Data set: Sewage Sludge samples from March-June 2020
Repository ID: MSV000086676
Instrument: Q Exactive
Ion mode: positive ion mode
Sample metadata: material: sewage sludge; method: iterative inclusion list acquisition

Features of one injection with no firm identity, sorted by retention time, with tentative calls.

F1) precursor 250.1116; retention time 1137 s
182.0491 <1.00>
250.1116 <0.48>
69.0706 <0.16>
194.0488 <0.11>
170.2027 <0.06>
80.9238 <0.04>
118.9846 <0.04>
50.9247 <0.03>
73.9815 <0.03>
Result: [M+H]+ of C11H15N5S; best candidate, uncertain: N-(3-methylbut-2-enyl)-2-methylsulfanyl-7H-purin-6-amine, CSc1nc(NCC=C(C)C)c2[nH]cnc2n1.
Possible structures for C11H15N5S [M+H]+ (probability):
  60% N-(3-methylbut-2-enyl)-2-methylsulfanyl-7H-purin-6-amine, CSc1nc(NCC=C(C)C)c2[nH]cnc2n1
  40% something else
Fragment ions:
  250.1116 = precursor
  182.0491 = C6H8N5S+ loss of C5H8
  69.0706 = C5H9+

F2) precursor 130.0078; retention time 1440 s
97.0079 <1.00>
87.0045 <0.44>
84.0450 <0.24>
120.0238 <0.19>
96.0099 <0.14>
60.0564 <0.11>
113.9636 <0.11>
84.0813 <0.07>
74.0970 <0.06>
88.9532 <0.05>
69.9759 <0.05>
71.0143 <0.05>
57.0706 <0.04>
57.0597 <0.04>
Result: No confident match or formula.

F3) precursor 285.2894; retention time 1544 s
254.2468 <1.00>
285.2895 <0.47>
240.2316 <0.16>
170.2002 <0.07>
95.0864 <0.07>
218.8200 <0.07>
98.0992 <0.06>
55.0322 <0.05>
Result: Ion formula probably C17H37N2O+.

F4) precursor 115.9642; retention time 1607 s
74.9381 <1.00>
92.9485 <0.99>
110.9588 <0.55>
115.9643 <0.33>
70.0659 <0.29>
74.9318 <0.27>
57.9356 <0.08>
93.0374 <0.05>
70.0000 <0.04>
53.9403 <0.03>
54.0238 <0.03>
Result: Reads as inorganic or metal-containing ion.

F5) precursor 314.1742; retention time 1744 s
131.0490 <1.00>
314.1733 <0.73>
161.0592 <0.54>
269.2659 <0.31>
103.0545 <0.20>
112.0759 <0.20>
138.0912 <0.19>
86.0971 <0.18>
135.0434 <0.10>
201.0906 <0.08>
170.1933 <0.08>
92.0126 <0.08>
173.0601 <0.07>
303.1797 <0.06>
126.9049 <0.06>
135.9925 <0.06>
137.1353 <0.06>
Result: Fragments with one fitting formula: 138.0912 C8H12NO+, 131.0490 C9H7O+, 112.0759 C6H10NO+, 103.0545 C8H7+, 86.0971 C5H12N+.

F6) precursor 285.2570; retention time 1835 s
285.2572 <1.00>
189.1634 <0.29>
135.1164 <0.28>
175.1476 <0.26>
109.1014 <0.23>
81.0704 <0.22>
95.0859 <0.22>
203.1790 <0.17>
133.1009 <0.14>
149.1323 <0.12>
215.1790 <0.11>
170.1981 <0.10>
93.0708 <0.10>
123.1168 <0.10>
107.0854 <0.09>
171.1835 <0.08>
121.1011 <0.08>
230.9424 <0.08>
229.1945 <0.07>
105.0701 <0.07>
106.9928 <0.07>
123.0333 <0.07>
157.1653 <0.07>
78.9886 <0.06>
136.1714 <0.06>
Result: Ion formula probably C21H33+.
Fragment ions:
  285.2572 = precursor
  229.1945 = C17H25+ loss of C4H8
  215.1790 = C16H23+ loss of C5H10
  203.1790 = C15H23+ loss of C6H10
  189.1634 = C14H21+ loss of C7H12
  175.1476 = C13H19+
  149.1323 = C11H17+
  135.1164 = C10H15+
  133.1009 = C10H13+
  123.1168 = C9H15+
  121.1011 = C9H13+
  109.1014 = C8H13+
  107.0854 = C8H11+
  105.0701 = C8H9+
  95.0859 = C7H11+
  93.0708 = C7H9+
  81.0704 = C6H9+

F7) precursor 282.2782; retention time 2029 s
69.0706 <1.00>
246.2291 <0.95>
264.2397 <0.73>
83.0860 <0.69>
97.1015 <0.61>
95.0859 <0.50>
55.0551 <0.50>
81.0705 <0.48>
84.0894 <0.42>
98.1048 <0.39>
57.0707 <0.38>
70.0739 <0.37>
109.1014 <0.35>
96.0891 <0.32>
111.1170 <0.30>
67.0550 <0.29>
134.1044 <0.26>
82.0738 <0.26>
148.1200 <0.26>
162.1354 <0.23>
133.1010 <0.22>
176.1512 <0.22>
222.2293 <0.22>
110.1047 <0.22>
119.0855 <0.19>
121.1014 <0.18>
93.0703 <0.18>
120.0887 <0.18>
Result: The ion is C18H36NO+. Much of the strong signal is not assigned to this ion.

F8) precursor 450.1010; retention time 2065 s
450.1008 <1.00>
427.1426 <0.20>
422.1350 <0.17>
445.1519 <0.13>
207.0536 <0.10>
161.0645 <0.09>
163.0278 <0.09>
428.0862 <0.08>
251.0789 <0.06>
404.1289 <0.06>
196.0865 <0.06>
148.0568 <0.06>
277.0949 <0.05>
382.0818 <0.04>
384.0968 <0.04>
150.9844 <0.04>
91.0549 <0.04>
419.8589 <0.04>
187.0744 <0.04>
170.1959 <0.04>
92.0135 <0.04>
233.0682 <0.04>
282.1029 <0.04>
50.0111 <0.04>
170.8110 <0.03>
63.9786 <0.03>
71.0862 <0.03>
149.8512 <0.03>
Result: Fragments with one fitting formula: 91.0549 C7H7+, 71.0862 C5H11+.

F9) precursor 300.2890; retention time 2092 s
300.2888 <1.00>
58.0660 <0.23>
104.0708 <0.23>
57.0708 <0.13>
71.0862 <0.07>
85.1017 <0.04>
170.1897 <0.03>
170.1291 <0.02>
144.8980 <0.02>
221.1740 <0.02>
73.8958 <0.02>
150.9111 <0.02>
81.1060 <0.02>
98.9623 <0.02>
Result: Fragments with one fitting formula: 104.0708 C4H10NO2+, 85.1017 C6H13+.

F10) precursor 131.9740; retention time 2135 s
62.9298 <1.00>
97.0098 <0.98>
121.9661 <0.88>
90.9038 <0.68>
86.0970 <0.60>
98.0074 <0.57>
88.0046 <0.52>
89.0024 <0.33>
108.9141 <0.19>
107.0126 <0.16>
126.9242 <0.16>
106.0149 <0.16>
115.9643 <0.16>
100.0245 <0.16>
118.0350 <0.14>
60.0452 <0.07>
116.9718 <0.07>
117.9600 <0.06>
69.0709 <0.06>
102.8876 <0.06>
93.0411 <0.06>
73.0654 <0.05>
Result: Not annotated.

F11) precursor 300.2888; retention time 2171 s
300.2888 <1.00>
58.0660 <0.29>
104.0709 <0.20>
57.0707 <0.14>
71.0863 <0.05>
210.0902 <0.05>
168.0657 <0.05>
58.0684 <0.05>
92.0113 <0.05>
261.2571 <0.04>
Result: Ion formula probably C18H38NO2+. Another ion of the same compound would help confirm this.
Fragment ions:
  300.2888 = precursor
  104.0709 = C4H10NO2+
  71.0863 = C5H11+
  58.0660 = C3H8N+
  57.0707 = C4H9+

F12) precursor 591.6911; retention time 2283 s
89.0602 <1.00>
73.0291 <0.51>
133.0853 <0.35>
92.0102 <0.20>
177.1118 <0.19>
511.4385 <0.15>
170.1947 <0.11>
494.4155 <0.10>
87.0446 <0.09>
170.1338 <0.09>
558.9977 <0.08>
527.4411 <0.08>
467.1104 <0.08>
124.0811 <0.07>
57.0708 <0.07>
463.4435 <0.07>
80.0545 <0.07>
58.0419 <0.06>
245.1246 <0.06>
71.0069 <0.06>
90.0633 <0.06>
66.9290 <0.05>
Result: Fragments with one fitting formula: 89.0602 C4H9O2+, 87.0446 C4H7O2+.

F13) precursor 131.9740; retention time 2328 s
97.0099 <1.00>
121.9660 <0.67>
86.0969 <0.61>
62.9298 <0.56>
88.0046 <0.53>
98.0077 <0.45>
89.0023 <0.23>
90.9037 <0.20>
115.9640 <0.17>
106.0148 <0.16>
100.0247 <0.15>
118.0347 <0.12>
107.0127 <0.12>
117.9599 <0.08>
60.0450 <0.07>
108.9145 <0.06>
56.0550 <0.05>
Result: No confident match or formula.

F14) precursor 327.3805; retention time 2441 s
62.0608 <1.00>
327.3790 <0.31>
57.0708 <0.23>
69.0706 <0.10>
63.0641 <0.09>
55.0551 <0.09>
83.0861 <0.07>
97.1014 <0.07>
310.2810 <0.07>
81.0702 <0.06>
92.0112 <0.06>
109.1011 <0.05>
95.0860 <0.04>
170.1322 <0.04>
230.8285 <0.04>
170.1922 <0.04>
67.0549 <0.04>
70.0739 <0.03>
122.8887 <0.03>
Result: Fragments with one fitting formula: 97.1014 C7H13+, 83.0861 C6H11+, 81.0702 C6H9+.

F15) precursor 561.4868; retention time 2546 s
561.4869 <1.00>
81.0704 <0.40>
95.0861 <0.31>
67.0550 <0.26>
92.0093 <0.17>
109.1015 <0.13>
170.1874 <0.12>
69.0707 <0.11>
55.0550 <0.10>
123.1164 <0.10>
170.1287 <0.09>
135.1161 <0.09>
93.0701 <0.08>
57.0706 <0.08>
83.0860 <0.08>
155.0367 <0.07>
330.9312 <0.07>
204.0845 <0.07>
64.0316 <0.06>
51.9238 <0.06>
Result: Ion formula probably C36H65O4+.
Fragment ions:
  561.4869 = precursor
  135.1161 = C10H15+
  123.1164 = C9H15+
  109.1015 = C8H13+
  95.0861 = C7H11+
  93.0701 = C7H9+
  83.0860 = C6H11+
  81.0704 = C6H9+
  69.0707 = C5H9+
  67.0550 = C5H7+
  64.0316 = C5H4+•
  57.0706 = C4H9+
  55.0550 = C4H7+

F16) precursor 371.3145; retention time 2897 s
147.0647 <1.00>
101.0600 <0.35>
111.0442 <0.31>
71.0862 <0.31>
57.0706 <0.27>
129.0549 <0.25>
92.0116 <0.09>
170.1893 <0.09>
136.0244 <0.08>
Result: Likely Di(2-ethylhexyl) adipate, CCCCC(CC)COC(=O)CCCCC(=O)OCC(CC)CCCC (C22H42O4, [M+H]+). Class: Fatty Acyls.
Possible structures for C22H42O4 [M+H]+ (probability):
  87% Di(2-ethylhexyl) adipate, CCCCC(CC)COC(=O)CCCCC(=O)OCC(CC)CCCC
  13% something else
Fragment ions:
  147.0647 = C6H11O4+
  129.0549 = C6H9O3+
  111.0442 = C6H7O2+
  101.0600 = C5H9O2+
  71.0862 = C5H11+
  57.0706 = C4H9+

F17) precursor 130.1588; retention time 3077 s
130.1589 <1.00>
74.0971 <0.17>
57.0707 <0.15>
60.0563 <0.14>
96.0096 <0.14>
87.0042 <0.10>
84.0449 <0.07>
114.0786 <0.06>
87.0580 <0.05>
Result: The ion is C8H20N+.

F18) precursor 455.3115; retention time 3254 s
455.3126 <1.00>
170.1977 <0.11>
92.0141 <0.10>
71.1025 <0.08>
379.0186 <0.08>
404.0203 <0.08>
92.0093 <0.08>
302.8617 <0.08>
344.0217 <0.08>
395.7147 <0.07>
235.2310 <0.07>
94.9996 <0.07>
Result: The ion is C27H44NaO4+. Another ion of the same compound would help confirm this.

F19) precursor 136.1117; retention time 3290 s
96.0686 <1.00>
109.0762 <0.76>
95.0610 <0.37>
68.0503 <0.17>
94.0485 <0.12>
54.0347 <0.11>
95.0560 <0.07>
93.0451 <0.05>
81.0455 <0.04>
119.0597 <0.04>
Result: Ion formula probably C9H14N+.
